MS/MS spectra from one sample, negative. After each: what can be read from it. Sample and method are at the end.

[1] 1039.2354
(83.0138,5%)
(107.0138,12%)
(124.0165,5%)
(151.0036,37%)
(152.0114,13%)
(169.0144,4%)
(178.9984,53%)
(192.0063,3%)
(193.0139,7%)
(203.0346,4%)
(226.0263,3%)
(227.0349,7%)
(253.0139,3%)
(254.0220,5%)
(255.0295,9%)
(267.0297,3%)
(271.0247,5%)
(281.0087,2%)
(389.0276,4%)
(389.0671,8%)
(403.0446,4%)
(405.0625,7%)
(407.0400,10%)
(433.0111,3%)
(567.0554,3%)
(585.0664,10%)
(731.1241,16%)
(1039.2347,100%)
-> Ion C48H47O26-, likely [M-H]- of C48H48O26; structure open. Class: Flavonoids. CE 27.5.
Assigned peaks: 83.0138 = C4H3O2- | 152.0114 = C7H4O4-• | 169.0144 = C7H5O5- | 193.0139 = C9H5O5- | 203.0346 = C11H7O4- | 227.0349 = C13H7O4- | 389.0671 = C22H13O7- | 405.0625 = C22H13O8- | 433.0111 = C11H13O18- | 585.0664 = C12H25O26- | 1039.2347 = C48H47O26- (precursor)

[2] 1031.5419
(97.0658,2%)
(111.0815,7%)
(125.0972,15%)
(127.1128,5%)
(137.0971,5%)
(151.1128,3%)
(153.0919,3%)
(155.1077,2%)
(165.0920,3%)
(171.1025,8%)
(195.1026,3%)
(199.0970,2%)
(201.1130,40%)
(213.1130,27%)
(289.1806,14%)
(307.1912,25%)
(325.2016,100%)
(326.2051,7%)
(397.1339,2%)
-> Low-mass fragments fit 137.0971 C9H13O-, 127.1128 C8H15O-, 125.0972 C8H13O-, 111.0815 C7H11O-. Formula: undetermined. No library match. CE 27.5.

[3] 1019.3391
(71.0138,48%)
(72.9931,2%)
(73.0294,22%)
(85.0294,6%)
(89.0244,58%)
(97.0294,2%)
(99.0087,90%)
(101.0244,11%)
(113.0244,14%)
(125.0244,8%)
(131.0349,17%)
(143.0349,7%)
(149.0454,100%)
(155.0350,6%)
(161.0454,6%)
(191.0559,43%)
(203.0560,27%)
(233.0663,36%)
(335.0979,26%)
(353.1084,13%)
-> Tentative composition C48H59O24-. CE 27.5.
Assigned peaks: 71.0138 = C3H3O2- | 73.0294 = C3H5O2- | 85.0294 = C4H5O2- | 89.0244 = C3H5O3- | 99.0087 = C4H3O3- | 101.0244 = C4H5O3- | 113.0244 = C5H5O3- | 125.0244 = C6H5O3- | 131.0349 = C5H7O4- | 143.0349 = C6H7O4- | 149.0454 = C5H9O5- | 155.0350 = C7H7O4- | 161.0454 = C6H9O5- | 191.0559 = C7H11O6- | 203.0560 = C8H11O6- | 233.0663 = C9H13O7-

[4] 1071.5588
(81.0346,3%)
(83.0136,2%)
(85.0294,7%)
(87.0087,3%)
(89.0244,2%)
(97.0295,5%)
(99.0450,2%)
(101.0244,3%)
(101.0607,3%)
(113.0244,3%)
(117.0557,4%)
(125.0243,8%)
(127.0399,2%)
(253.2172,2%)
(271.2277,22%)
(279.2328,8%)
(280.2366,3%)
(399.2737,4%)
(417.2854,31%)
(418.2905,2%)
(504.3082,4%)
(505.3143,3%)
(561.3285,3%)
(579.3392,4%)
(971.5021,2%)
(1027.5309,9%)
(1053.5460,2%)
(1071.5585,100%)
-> Tentative composition C50H87O24-. CE 27.5.
Assigned peaks: 81.0346 = C5H5O- | 83.0136 = C4H3O2- | 85.0294 = C4H5O2- | 87.0087 = C3H3O3- | 89.0244 = C3H5O3- | 97.0295 = C5H5O2- | 99.0450 = C5H7O2- | 101.0244 = C4H5O3- | 101.0607 = C5H9O2- | 113.0244 = C5H5O3- | 117.0557 = C5H9O3- | 125.0243 = C6H5O3- | 127.0399 = C6H7O3- | 253.2172 = C16H29O2- | 271.2277 = C16H31O3- | 279.2328 = C18H31O2- | 417.2854 = C22H41O7- | 505.3143 = C36H41O2- | 1071.5585 = C50H87O24- (precursor)

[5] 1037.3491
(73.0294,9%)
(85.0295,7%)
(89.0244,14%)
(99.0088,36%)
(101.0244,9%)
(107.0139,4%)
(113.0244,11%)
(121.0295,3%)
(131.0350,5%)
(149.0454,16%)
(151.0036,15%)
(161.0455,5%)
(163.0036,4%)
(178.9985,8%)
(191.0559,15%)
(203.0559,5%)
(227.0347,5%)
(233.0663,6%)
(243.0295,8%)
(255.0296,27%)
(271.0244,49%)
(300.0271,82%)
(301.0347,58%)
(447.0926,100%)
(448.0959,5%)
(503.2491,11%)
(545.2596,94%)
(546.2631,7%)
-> Low-mass fragments fit 113.0244 C5H5O3-, 101.0244 C4H5O3-, 99.0088 C4H3O3-, 89.0244 C3H5O3-, 85.0295 C4H5O2-, 73.0294 C3H5O2-. Formula: undetermined. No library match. CE 27.5.

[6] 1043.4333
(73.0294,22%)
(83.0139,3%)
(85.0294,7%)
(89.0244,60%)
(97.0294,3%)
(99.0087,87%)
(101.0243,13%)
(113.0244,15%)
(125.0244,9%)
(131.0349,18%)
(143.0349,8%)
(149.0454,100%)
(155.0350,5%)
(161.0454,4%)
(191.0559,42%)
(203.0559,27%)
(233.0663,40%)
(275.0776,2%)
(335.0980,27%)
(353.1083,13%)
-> Tentative composition C49H71O24-. CE 27.5.
Assigned peaks: 73.0294 = C3H5O2- | 85.0294 = C4H5O2- | 89.0244 = C3H5O3- | 99.0087 = C4H3O3- | 101.0243 = C4H5O3- | 113.0244 = C5H5O3- | 125.0244 = C6H5O3- | 131.0349 = C5H7O4- | 143.0349 = C6H7O4- | 149.0454 = C5H9O5- | 155.0350 = C7H7O4- | 161.0454 = C6H9O5- | 191.0559 = C7H11O6- | 203.0559 = C8H11O6- | 233.0663 = C9H13O7-

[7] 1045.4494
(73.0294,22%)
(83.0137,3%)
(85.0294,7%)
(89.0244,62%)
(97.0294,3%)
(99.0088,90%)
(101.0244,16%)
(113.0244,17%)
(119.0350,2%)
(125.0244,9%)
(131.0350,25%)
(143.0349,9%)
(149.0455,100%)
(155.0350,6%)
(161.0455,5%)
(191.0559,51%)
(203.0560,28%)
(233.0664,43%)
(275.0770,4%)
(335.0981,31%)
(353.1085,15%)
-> Tentative composition C49H73O24-. CE 27.5.
Assigned peaks: 73.0294 = C3H5O2- | 85.0294 = C4H5O2- | 89.0244 = C3H5O3- | 99.0088 = C4H3O3- | 101.0244 = C4H5O3- | 113.0244 = C5H5O3- | 125.0244 = C6H5O3- | 131.0350 = C5H7O4- | 143.0349 = C6H7O4- | 149.0455 = C5H9O5- | 155.0350 = C7H7O4- | 161.0455 = C6H9O5- | 191.0559 = C7H11O6- | 203.0560 = C8H11O6- | 233.0664 = C9H13O7- | 275.0770 = C11H15O8- | 335.0981 = C13H19O10-

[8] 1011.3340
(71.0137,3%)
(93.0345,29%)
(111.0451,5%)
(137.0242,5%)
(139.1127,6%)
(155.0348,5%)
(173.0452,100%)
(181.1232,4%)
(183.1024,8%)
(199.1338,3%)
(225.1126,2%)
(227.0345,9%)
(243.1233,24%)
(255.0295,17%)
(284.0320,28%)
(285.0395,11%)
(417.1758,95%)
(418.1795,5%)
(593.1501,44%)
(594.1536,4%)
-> Low-mass fragments fit 111.0451 C6H7O2-, 93.0345 C6H5O-. Possible markers: 93.0345 (phenolate). Formula: undetermined. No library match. CE 27.5.

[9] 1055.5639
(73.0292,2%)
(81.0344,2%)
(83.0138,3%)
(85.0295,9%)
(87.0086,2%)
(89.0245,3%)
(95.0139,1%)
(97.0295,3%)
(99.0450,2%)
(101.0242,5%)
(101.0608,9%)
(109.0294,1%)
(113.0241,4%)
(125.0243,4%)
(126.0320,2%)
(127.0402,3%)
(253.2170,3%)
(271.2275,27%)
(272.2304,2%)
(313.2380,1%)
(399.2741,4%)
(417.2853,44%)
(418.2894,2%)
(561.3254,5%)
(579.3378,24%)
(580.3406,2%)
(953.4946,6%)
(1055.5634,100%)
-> Ion C50H87O23-, likely [M-H]- of C50H88O23; structure open. CE 27.5.

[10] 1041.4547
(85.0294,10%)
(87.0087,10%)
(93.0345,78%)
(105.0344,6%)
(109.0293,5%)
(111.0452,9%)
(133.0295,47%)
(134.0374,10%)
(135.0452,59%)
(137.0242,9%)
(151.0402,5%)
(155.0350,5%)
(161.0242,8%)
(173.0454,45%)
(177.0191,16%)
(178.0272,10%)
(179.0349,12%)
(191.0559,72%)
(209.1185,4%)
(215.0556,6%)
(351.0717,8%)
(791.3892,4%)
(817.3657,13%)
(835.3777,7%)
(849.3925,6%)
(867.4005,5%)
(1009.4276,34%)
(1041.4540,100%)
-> Low-mass fragments fit 111.0452 C6H7O2-, 105.0344 C7H5O-, 93.0345 C6H5O-, 87.0087 C3H3O3-, 85.0294 C4H5O2-. Possible markers: 93.0345 (phenolate). Formula: undetermined. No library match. CE 27.5.

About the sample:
Study organism: Calystegia hederacea
MS platform: Q Exactive
Data set: Reference metabolome of Calystegia hederacea, several tissues, redundant spectra removed
